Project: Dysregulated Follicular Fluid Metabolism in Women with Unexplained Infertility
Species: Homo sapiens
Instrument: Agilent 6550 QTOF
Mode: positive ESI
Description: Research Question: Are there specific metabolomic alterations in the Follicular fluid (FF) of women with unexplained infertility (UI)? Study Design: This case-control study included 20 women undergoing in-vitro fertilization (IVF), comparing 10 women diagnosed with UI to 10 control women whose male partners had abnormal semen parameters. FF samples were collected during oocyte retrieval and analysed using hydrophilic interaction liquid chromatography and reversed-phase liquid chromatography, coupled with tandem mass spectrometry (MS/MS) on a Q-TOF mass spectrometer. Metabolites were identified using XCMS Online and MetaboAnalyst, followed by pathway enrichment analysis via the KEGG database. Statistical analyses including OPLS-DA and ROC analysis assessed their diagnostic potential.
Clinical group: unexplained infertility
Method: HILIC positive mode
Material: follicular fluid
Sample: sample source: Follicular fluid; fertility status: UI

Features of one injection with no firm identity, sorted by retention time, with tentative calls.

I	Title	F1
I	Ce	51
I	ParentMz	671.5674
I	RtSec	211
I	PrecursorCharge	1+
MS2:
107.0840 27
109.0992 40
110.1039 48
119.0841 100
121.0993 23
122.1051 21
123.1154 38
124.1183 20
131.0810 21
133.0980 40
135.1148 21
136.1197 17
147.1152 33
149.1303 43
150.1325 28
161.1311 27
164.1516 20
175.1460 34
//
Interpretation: Probably CE 18:2, C45H76O2, as [M+Na]+. This ion alone may not settle the call. Confidence 0.78.
Peak assignments: 107.0840: C8H11+; 109.0992: C8H13+; 119.0841: C9H11+; 121.0993: C9H13+; 123.1154: C9H15+; 135.1148: C10H15+; 147.1152: C11H15+; 149.1303: C11H17+; 161.1311: C12H17+; 175.1460: C13H19+

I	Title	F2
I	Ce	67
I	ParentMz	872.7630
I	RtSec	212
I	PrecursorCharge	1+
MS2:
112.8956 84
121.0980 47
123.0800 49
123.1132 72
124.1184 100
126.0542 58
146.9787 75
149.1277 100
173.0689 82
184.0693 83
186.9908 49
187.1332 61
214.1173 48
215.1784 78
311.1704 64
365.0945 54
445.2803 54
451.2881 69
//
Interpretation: Tentative composition C55H102NO6+.

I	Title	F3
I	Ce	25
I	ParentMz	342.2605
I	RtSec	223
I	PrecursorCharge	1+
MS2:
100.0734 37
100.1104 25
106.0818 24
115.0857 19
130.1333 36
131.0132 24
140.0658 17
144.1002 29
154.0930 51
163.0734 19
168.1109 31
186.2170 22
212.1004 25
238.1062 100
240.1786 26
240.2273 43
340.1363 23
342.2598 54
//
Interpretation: Small ions: 144.1002 C7H14NO2+, 115.0857 C5H11N2O+. Formula: undetermined. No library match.

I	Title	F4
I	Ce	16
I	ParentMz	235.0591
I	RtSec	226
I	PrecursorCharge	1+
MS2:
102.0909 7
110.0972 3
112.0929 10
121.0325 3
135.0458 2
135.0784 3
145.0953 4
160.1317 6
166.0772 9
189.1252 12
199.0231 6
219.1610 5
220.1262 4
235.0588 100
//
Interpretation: Formula: undetermined. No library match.

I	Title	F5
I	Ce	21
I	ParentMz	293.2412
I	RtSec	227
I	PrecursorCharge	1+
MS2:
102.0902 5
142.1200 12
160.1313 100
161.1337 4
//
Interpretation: [M+H]+ of C14H32N2O4; best candidate, uncertain: Edetol, CC(O)CN(CCN(CC(C)O)CC(C)O)CC(C)O. The call may need more than this one scan. Confidence 0.63.
Peak assignments: 102.0902: C5H12NO+ loss of C9H21NO3; 160.1313: C8H18NO2+ loss of C6H15NO2
Ranked candidates for C14H32N2O4 [M+H]+: 0.63 Edetol, CC(O)CN(CCN(CC(C)O)CC(C)O)CC(C)O; 0.37 not listed

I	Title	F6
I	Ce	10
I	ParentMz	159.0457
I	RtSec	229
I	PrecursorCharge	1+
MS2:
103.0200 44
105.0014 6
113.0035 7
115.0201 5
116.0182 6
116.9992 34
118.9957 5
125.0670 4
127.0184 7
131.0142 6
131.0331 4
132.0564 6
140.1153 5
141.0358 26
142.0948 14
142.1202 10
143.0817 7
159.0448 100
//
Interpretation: Neutral losses: H2O to 141.0358, CH4O to 127.0184, C3H6 to 116.9992, C2H6O to 113.0035. Formula: undetermined. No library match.

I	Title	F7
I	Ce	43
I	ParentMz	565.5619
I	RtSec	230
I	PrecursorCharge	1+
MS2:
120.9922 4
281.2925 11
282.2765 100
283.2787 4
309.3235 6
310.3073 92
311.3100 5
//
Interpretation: Likely N-[2-(hexadecanoylamino)ethyl]octadecanamide, CCCCCCCCCCCCCCCCCC(=O)NCCNC(=O)CCCCCCCCCCCCCCC or a close isomer (C36H72N2O2, [M+H]+). Confidence 0.71.
Peak assignments: 281.2925: C18H37N2+; 282.2765: C18H36NO+; 309.3235: C20H41N2+; 310.3073: C20H40NO+
Ranked candidates for C36H72N2O2 [M+H]+: 0.71 N-[2-(hexadecanoylamino)ethyl]octadecanamide, CCCCCCCCCCCCCCCCCC(=O)NCCNC(=O)CCCCCCCCCCCCCCC; 0.29 not listed

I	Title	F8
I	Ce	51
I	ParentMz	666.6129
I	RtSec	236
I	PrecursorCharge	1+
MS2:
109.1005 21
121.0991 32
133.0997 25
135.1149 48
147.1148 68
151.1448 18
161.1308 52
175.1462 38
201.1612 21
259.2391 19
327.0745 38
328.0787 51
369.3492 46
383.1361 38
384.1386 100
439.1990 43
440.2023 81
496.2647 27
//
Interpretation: Tentative composition C45H80NO2+.
